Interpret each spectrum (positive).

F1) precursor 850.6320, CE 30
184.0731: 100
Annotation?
Tentative composition C49H89NO8P+. Retention 917 s.
Assigned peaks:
  184.0731: C5H15NO4P+

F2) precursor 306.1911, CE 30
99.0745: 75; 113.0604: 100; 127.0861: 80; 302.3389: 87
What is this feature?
Tentative composition C14H28NO6+. A better scan would help confirm this. Much of the strong signal is not assigned to this ion. Retention 917 s.

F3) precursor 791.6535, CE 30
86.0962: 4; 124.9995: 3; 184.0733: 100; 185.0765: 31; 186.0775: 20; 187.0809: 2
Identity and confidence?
Probably PC O-36:2, C44H86NO7P, as [M+NH4]+. What was isolated is the M+2 isotope of that ion. Retention 918 s.

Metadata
Sample origin: Caenorhabditis elegans
Instrument: Thermo Orbitrap ID-X Tribrid
Medium: NGM plates with OP50, 51 mM NaCl
Genotype: wild type
Time: day 1 adult
Material: whole worms (day 1 adults)
Method: positive mode lipidomics, C18
Sample: sample source: C.Elegans tissue
Title: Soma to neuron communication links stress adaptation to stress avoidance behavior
